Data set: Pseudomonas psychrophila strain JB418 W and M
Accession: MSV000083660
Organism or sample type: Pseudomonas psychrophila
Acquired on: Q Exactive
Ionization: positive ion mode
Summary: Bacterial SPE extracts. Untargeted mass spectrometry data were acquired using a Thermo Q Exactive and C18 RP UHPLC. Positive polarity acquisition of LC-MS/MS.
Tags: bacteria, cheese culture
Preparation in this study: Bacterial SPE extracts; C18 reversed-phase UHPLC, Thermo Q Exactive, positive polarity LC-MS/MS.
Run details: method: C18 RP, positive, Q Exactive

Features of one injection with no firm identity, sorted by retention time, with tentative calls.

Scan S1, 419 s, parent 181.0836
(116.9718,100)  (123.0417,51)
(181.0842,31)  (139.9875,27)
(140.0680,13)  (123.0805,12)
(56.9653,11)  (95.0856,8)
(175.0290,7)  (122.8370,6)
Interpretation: Fragments with one fitting formula: 95.0856 C7H11+.

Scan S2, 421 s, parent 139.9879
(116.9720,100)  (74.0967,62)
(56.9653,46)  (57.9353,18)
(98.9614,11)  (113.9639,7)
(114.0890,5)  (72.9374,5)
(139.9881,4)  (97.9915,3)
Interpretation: Reads as inorganic or metal-containing ion. Estimated probability 0.80.

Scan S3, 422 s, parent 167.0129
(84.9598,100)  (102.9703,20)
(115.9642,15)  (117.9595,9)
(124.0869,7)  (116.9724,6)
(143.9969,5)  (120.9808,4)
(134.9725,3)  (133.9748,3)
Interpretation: Reads as inorganic or metal-containing ion. Estimated probability 0.80.

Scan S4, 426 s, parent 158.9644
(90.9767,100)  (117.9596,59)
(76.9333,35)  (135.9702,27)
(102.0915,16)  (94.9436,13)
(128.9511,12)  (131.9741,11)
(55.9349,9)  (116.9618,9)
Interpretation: Reads as inorganic or metal-containing ion. Estimated probability 0.80.

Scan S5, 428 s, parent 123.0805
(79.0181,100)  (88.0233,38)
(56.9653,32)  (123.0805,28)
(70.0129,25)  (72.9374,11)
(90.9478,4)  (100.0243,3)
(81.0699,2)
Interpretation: Ion C8H11O+, likely [M+H]+ of C8H10O; structure open.

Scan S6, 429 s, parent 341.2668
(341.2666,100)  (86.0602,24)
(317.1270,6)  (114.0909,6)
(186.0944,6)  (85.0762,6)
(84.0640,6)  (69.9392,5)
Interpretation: Ion formula C18H38NaO4+; adduct and structure open. Another ion of the same compound would help confirm this.

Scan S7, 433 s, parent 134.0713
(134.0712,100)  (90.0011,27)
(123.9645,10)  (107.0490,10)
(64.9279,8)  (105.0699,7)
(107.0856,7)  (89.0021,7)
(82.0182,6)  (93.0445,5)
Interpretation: Ion formula C7H8N3+; adduct and structure open. A better scan would help confirm this.

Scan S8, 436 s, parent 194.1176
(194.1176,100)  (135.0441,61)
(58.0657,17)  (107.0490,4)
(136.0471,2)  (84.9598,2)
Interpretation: Neutral losses: C3H9N to 135.0441. [M]+ of C11H16NO2; best candidate, uncertain: (4-carboxyphenyl)methyl-trimethylazanium, C[N+](C)(C)Cc1ccc(C(=O)O)cc1. Estimated probability 0.57.
Structure candidates for C11H16NO2 [M]+, most likely first: (4-carboxyphenyl)methyl-trimethylazanium, C[N+](C)(C)Cc1ccc(C(=O)O)cc1: 0.57 | (3-carboxyphenyl)methyl-trimethylazanium, C[N+](C)(C)Cc1cccc(C(=O)O)c1: 0.06 | not listed: 0.37

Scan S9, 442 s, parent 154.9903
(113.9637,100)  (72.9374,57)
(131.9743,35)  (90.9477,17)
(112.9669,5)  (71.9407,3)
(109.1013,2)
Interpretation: Reads as inorganic or metal-containing ion. Estimated probability 0.80.

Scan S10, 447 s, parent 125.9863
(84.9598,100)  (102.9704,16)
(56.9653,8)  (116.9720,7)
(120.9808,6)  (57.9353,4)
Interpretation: Reads as inorganic or metal-containing ion. Estimated probability 0.80.

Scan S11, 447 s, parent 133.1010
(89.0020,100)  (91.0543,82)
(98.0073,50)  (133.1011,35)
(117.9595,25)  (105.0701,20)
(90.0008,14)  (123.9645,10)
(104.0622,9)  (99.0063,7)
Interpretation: Neutral losses: C2H4 to 105.0701, C3H6 to 91.0543. Ion formula C10H13+; adduct and structure open. Much of the strong signal is not assigned to this ion.

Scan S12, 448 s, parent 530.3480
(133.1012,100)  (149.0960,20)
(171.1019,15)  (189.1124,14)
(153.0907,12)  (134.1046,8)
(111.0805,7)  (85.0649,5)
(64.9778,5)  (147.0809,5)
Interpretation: Ion C31H48NO6+, likely [M+NH4]+ of C31H44O6; structure open. Class: Benzene and substituted derivatives. Estimated probability 0.85.

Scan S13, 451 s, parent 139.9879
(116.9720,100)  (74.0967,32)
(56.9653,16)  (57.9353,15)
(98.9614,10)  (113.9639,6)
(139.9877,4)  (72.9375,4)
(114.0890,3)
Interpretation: Reads as inorganic or metal-containing ion. Estimated probability 0.80.

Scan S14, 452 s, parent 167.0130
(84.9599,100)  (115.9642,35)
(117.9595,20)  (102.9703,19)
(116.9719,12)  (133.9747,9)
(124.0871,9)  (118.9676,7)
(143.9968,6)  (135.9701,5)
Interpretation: Reads as inorganic or metal-containing ion. Estimated probability 0.80.

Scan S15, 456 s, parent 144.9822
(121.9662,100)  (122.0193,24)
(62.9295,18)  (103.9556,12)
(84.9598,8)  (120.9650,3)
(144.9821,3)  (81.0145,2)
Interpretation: Reads as inorganic or metal-containing ion. Estimated probability 0.80.
